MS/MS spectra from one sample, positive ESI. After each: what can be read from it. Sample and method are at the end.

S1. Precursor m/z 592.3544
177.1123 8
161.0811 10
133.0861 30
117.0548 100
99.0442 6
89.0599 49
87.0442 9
Likely COC(=O)COCCOCCOCCOCCOCCOCCOCCOCCOCCOCCOCCO (C25H50O14, [M+NH4]+). tR 5.2 min.
Chance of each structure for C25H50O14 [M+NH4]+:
- COC(=O)COCCOCCOCCOCCOCCOCCOCCOCCOCCOCCOCCO: 74%
- not listed: 26%
Peak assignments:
- m/z 87.0442 C4H7O2+
- m/z 89.0599 C4H9O2+
- m/z 99.0442 C5H7O2+
- m/z 117.0548 C5H9O3+
- m/z 161.0811 C7H13O4+
- m/z 177.1123 C8H17O4+

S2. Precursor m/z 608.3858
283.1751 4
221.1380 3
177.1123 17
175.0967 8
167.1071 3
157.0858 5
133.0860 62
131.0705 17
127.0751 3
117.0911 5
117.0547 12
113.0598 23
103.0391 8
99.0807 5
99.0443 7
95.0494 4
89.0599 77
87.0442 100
Likely HO-PEG13-OH, OCCOCCOCCOCCOCCOCCOCCOCCOCCOCCOCCOCCOCCO (C26H54O14, [M+NH4]+). Likely class: Organooxygen compounds. tR 5.3 min.
Chance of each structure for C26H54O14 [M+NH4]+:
- HO-PEG13-OH, OCCOCCOCCOCCOCCOCCOCCOCCOCCOCCOCCOCCOCCO: 78%
- not listed: 22%
Peak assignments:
- m/z 87.0442 C4H7O2+
- m/z 89.0599 C4H9O2+
- m/z 99.0443 C5H7O2+
- m/z 99.0807 C6H11O+
- m/z 103.0391 C4H7O3+
- m/z 113.0598 C6H9O2+
- m/z 117.0547 C5H9O3+
- m/z 117.0911 C6H13O2+
- m/z 131.0705 C6H11O3+
- m/z 157.0858 C8H13O3+
- m/z 175.0967 C8H15O4+
- m/z 177.1123 C8H17O4+

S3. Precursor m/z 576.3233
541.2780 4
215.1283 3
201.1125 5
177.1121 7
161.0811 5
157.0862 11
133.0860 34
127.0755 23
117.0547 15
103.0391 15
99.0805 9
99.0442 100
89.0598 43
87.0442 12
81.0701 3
Likely formula C24H46O14 ([M+NH4]+, ion C24H50NO14+). tR 5.3 min.
Peak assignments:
- m/z 87.0442 C4H7O2+
- m/z 89.0598 C4H9O2+
- m/z 99.0442 C5H7O2+
- m/z 99.0805 C6H11O+
- m/z 103.0391 C4H7O3+
- m/z 117.0547 C5H9O3+
- m/z 127.0755 C7H11O2+
- m/z 157.0862 C8H13O3+
- m/z 161.0811 C7H13O4+
- m/z 177.1121 C8H17O4+
- m/z 201.1125 C10H17O4+

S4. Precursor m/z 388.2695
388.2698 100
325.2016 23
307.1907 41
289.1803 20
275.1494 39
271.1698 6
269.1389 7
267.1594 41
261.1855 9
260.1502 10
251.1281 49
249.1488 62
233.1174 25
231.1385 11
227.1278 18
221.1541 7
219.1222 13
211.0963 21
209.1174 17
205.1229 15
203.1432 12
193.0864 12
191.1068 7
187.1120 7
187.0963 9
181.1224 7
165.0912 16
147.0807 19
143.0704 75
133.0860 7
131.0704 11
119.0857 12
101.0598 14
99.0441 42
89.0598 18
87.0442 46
Likely formula C20H34O6 ([M+NH4]+, ion C20H38NO6+). tR 5.3 min.
Peak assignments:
- m/z 87.0442 C4H7O2+
- m/z 89.0598 C4H9O2+
- m/z 99.0441 C5H7O2+
- m/z 101.0598 C5H9O2+
- m/z 119.0857 C9H11+
- m/z 131.0704 C6H11O3+
- m/z 143.0704 C7H11O3+
- m/z 147.0807 C10H11O+
- m/z 165.0912 C10H13O2+
- m/z 181.1224 C11H17O2+
- m/z 187.0963 C9H15O4+
- m/z 187.1120 C13H15O+
- m/z 191.1068 C12H15O2+
- m/z 193.0864 C11H13O3+
- m/z 203.1432 C14H19O+
- m/z 205.1229 C13H17O2+
- m/z 209.1174 C12H17O3+
- m/z 211.0963 C11H15O4+
- m/z 219.1222 C10H19O5+
- m/z 227.1278 C12H19O4+
- m/z 260.1502 C12H22NO5+
- m/z 261.1855 C17H25O2+
- m/z 271.1698 C18H23O2+
- m/z 275.1494 C13H23O6+
- m/z 289.1803 C18H25O3+ (C2H13NO3 lost)
- m/z 307.1907 C18H27O4+ (C2H11NO2 lost)
- m/z 325.2016 C18H29O5+ (C2H9NO lost)
- m/z 388.2698 C20H38NO6+ (precursor)

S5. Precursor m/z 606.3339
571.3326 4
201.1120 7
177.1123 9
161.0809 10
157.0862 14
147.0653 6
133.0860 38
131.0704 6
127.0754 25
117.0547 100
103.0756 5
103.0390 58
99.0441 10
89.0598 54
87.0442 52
Tentatively COC(=O)COCCOCCOCCOCCOCCOCCOCCOCCOCCOCCOCC(=O)O (C25H48O15, [M+NH4]+). Likely class: Carboxylic acids and derivatives. tR 5.3 min.
Chance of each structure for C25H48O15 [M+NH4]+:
- COC(=O)COCCOCCOCCOCCOCCOCCOCCOCCOCCOCCOCC(=O)O: 69%
- not listed: 31%
Peak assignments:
- m/z 87.0442 C4H7O2+
- m/z 89.0598 C4H9O2+
- m/z 99.0441 C5H7O2+
- m/z 103.0390 C4H7O3+
- m/z 103.0756 C5H11O2+
- m/z 117.0547 C5H9O3+
- m/z 127.0754 C7H11O2+
- m/z 131.0704 C6H11O3+
- m/z 147.0653 C6H11O4+
- m/z 157.0862 C8H13O3+
- m/z 161.0809 C7H13O4+
- m/z 177.1123 C8H17O4+
- m/z 201.1120 C10H17O4+

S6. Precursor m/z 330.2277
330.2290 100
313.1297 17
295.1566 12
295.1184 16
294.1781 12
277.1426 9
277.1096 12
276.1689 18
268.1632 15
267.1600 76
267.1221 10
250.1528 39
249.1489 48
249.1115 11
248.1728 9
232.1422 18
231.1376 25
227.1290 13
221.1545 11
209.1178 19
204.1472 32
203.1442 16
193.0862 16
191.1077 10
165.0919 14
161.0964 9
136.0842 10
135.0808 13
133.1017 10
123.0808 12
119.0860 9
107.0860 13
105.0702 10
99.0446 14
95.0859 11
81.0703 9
Likely formula C17H28O5 ([M+NH4]+, ion C17H32NO5+). tR 5.3 min.
Peak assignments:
- m/z 81.0703 C6H9+
- m/z 95.0859 C7H11+
- m/z 99.0446 C5H7O2+
- m/z 105.0702 C8H9+
- m/z 107.0860 C8H11+
- m/z 119.0860 C9H11+
- m/z 123.0808 C8H11O+
- m/z 135.0808 C9H11O+
- m/z 161.0964 C11H13O+
- m/z 165.0919 C10H13O2+
- m/z 203.1442 C14H19O+
- m/z 221.1545 C14H21O2+
- m/z 227.1290 C12H19O4+
- m/z 231.1376 C15H19O2+ (C2H13NO3 lost)
- m/z 249.1489 C15H21O3+ (C2H11NO2 lost)
- m/z 267.1600 C15H23O4+ (C2H9NO lost)
- m/z 330.2290 C17H32NO5+ (precursor)

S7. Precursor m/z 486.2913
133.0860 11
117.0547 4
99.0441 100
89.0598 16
Tentatively C=CC(=O)OCCOCCOCCOCCOCCOCCOCCOCCOCCO (C21H40O11, [M+NH4]+). Likely class: Carboxylic acids and derivatives. tR 5.4 min.
Chance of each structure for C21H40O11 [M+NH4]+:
- C=CC(=O)OCCOCCOCCOCCOCCOCCOCCOCCOCCO: 66%
- COC=C(C)C(=O)OCCOCCOCCOCCOCCOCCOCCOCCO: 6%
- not listed: 28%
Peak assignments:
- m/z 89.0598 C4H9O2+
- m/z 99.0441 C5H7O2+

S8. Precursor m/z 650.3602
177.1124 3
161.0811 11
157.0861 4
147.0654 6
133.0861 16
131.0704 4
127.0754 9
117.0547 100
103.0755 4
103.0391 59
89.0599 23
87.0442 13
Likely COC(=O)COCCOCCOCCOCCOCCOCCOCCOCCOCCOCCOCCOCC(=O)O (C27H52O16, [M+NH4]+). Likely class: Carboxylic acids and derivatives. tR 5.4 min.
Chance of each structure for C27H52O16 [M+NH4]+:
- COC(=O)COCCOCCOCCOCCOCCOCCOCCOCCOCCOCCOCCOCC(=O)O: 70%
- not listed: 30%
Peak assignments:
- m/z 87.0442 C4H7O2+
- m/z 89.0599 C4H9O2+
- m/z 103.0391 C4H7O3+
- m/z 103.0755 C5H11O2+
- m/z 117.0547 C5H9O3+
- m/z 127.0754 C7H11O2+
- m/z 147.0654 C6H11O4+
- m/z 161.0811 C7H13O4+

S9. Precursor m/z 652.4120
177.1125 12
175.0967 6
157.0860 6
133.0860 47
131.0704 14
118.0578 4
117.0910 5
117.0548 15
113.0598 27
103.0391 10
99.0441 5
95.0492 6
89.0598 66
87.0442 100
Tentatively HO-PEG14-OH, OCCOCCOCCOCCOCCOCCOCCOCCOCCOCCOCCOCCOCCOCCO (C28H58O15, [M+NH4]+). Likely class: Organooxygen compounds. tR 5.4 min.
Chance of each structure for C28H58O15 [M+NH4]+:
- HO-PEG14-OH, OCCOCCOCCOCCOCCOCCOCCOCCOCCOCCOCCOCCOCCOCCO: 68%
- not listed: 32%
Peak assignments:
- m/z 87.0442 C4H7O2+
- m/z 89.0598 C4H9O2+
- m/z 95.0492 C6H7O+
- m/z 99.0441 C5H7O2+
- m/z 103.0391 C4H7O3+
- m/z 113.0598 C6H9O2+
- m/z 117.0548 C5H9O3+
- m/z 117.0910 C6H13O2+
- m/z 131.0704 C6H11O3+
- m/z 157.0860 C8H13O3+
- m/z 175.0967 C8H15O4+
- m/z 177.1125 C8H17O4+

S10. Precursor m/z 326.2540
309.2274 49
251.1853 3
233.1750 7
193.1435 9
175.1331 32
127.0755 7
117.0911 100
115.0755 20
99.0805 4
[M+NH4]+ of C15H32O6; a weak lead is PPG (5), CC(O)COC(C)COC(C)COC(C)COC(C)CO or something close to it. Likely class: Organooxygen compounds. tR 5.6 min.
Chance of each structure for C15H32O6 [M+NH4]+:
- PPG (5), CC(O)COC(C)COC(C)COC(C)COC(C)CO: 33%
- OCCCOCCCOCCCOCCCOCCCO: 22%
- CC(O)COCC(C)OCC(C)OCC(C)OCC(C)O (in silico): 6%
- CC(O)COC(C)COCC(C)OCC(C)OCC(C)O: 4%
- CC(O)COCC(C)OC(C)COCC(C)OC(C)CO: 3%
- not listed: 32%
Peak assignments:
- m/z 99.0805 C6H11O+
- m/z 115.0755 C6H11O2+
- m/z 117.0911 C6H13O2+
- m/z 127.0755 C7H11O2+
- m/z 175.1331 C9H19O3+
- m/z 193.1435 C9H21O4+
- m/z 233.1750 C12H25O4+ (C3H11NO2 lost)
- m/z 309.2274 C15H33O6+ (NH3 lost)

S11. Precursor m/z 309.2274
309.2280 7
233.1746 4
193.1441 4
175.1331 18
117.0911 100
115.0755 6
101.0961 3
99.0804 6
[M+H]+ of C15H32O6; a weak lead is PPG (5), CC(O)COC(C)COC(C)COC(C)COC(C)CO or something close to it. Likely class: Organooxygen compounds. tR 5.6 min.
Chance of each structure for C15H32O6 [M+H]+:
- PPG (5), CC(O)COC(C)COC(C)COC(C)COC(C)CO: 20%
- OCCCOCCCOCCCOCCCOCCCO: 10%
- CC(O)COCC(C)OC(C)COCC(C)OC(C)CO: 8%
- CC(O)COC(C)COCC(C)OCC(C)OCC(C)O: 5%
- CC(O)COCC(C)OCC(C)OCC(C)OCC(C)O (in silico): 3%
- not listed: 54%
Peak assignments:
- m/z 99.0804 C6H11O+
- m/z 115.0755 C6H11O2+
- m/z 117.0911 C6H13O2+
- m/z 175.1331 C9H19O3+
- m/z 309.2280 C15H33O6+ (precursor)

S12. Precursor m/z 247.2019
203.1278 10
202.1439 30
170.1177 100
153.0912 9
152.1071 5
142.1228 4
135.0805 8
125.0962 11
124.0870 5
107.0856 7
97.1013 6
Best ion formula, uncertain: C12H27N2O3+. tR 5.6 min.
Peak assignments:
- m/z 97.1013 C7H13+
- m/z 107.0856 C8H11+
- m/z 125.0962 C8H13O+
- m/z 135.0805 C9H11O+
- m/z 152.1071 C9H14NO+ (C3H13NO2 lost)
- m/z 170.1177 C9H16NO2+ (C3H11NO lost)
- m/z 202.1439 C10H20NO3+ (C2H7N lost)

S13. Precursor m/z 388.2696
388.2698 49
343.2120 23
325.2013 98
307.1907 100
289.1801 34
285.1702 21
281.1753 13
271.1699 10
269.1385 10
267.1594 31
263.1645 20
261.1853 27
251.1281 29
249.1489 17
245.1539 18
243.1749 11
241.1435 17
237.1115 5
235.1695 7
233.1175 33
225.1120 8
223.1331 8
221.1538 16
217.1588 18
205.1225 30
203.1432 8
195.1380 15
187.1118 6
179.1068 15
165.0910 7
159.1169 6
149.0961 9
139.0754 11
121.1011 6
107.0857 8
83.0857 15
Best ion formula, uncertain: C20H38NO6+. tR 5.7 min.
Peak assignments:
- m/z 83.0857 C6H11+
- m/z 107.0857 C8H11+
- m/z 121.1011 C9H13+
- m/z 139.0754 C8H11O2+
- m/z 149.0961 C10H13O+
- m/z 159.1169 C12H15+
- m/z 165.0910 C10H13O2+
- m/z 179.1068 C11H15O2+
- m/z 187.1118 C13H15O+
- m/z 195.1380 C12H19O2+
- m/z 203.1432 C14H19O+
- m/z 205.1225 C13H17O2+
- m/z 241.1435 C13H21O4+
- m/z 243.1749 C17H23O+
- m/z 261.1853 C17H25O2+
- m/z 271.1699 C18H23O2+
- m/z 285.1702 C15H25O5+
- m/z 289.1801 C18H25O3+ (C2H13NO3 lost)
- m/z 307.1907 C18H27O4+ (C2H11NO2 lost)
- m/z 325.2013 C18H29O5+ (C2H9NO lost)
- m/z 343.2120 C18H31O6+ (C2H7N lost)
- m/z 388.2698 C20H38NO6+ (precursor)

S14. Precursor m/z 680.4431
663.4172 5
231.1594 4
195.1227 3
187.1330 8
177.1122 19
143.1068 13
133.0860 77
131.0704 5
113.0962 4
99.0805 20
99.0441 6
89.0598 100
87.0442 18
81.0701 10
[M+NH4]+ of C30H62O15; a weak lead is OCCOCCOCCOCCOCCOCCOCCCCOCCOCCOCCOCCOCCOCCOCCO or something close to it. Likely class: Organooxygen compounds. tR 5.7 min.
Chance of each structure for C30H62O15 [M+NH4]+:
- CCOCCOCCOCCOCCOCCOCCOCCOCCOCCOCCOCCOCCOCCOCCO: 30%
- OCCOCCOCCOCCOCCOCCOCCCCOCCOCCOCCOCCOCCOCCOCCO: 17%
- not listed: 53%
Peak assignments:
- m/z 81.0701 C6H9+
- m/z 87.0442 C4H7O2+
- m/z 89.0598 C4H9O2+
- m/z 99.0441 C5H7O2+
- m/z 99.0805 C6H11O+
- m/z 113.0962 C7H13O+
- m/z 131.0704 C6H11O3+
- m/z 143.1068 C8H15O2+
- m/z 177.1122 C8H17O4+
- m/z 187.1330 C10H19O3+
- m/z 231.1594 C12H23O4+
- m/z 663.4172 C30H63O15+ (NH3 lost)

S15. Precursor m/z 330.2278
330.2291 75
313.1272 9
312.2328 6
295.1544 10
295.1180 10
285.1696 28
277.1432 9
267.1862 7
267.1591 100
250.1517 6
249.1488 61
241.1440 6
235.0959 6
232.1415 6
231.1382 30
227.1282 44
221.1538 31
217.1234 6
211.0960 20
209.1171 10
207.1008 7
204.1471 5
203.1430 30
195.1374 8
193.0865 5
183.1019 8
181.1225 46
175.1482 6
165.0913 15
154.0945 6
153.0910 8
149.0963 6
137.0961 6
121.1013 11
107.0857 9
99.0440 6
Likely formula C17H28O5 ([M+NH4]+, ion C17H32NO5+). tR 5.7 min.
Peak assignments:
- m/z 99.0440 C5H7O2+
- m/z 107.0857 C8H11+
- m/z 121.1013 C9H13+
- m/z 137.0961 C9H13O+
- m/z 149.0963 C10H13O+
- m/z 153.0910 C9H13O2+
- m/z 165.0913 C10H13O2+
- m/z 175.1482 C13H19+
- m/z 181.1225 C11H17O2+
- m/z 183.1019 C10H15O3+
- m/z 195.1374 C12H19O2+
- m/z 203.1430 C14H19O+
- m/z 217.1234 C14H17O2+
- m/z 221.1538 C14H21O2+
- m/z 227.1282 C12H19O4+
- m/z 231.1382 C15H19O2+ (C2H13NO3 lost)
- m/z 241.1440 C13H21O4+ (C4H11NO lost)
- m/z 249.1488 C15H21O3+ (C2H11NO2 lost)
- m/z 267.1591 C15H23O4+ (C2H9NO lost)
- m/z 285.1696 C15H25O5+ (C2H7N lost)
- m/z 330.2291 C17H32NO5+ (precursor)

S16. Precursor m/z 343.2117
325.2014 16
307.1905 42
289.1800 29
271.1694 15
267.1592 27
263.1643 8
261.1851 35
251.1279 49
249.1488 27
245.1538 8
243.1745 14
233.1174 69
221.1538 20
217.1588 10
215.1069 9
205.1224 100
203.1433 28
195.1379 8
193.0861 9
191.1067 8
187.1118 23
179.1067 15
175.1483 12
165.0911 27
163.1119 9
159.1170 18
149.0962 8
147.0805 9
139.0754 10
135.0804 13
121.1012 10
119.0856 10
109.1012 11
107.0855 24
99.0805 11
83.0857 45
Best ion formula, uncertain: C18H31O6+. tR 5.8 min.
Peak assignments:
- m/z 83.0857 C6H11+
- m/z 99.0805 C6H11O+
- m/z 107.0855 C8H11+
- m/z 109.1012 C8H13+
- m/z 119.0856 C9H11+
- m/z 121.1012 C9H13+
- m/z 135.0804 C9H11O+
- m/z 139.0754 C8H11O2+
- m/z 147.0805 C10H11O+
- m/z 149.0962 C10H13O+
- m/z 159.1170 C12H15+
- m/z 163.1119 C11H15O+
- m/z 165.0911 C10H13O2+
- m/z 175.1483 C13H19+
- m/z 179.1067 C11H15O2+
- m/z 187.1118 C13H15O+
- m/z 195.1379 C12H19O2+
- m/z 217.1588 C15H21O+
- m/z 221.1538 C14H21O2+
- m/z 243.1745 C17H23O+
- m/z 245.1538 C16H21O2+ (C2H10O4 lost)
- m/z 249.1488 C15H21O3+ (C3H10O3 lost)
- m/z 261.1851 C17H25O2+ (CH6O4 lost)
- m/z 263.1643 C16H23O3+ (C2H8O3 lost)
- m/z 267.1592 C15H23O4+ (C3H8O2 lost)
- m/z 271.1694 C18H23O2+ (H8O4 lost)
- m/z 289.1800 C18H25O3+ (3 H2O lost)
- m/z 307.1905 C18H27O4+ (2 H2O lost)
- m/z 325.2014 C18H29O5+ (H2O lost)

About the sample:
Source given for the study: environmental samples
Acquired on: Q Exactive
Study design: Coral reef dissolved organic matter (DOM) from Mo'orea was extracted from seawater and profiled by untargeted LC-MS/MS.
Method: Q Exactive LC-MS/MS, PPL extract
Material: seawater DOM (PPL extract)
Setting: coral reef, Mo'orea
Title: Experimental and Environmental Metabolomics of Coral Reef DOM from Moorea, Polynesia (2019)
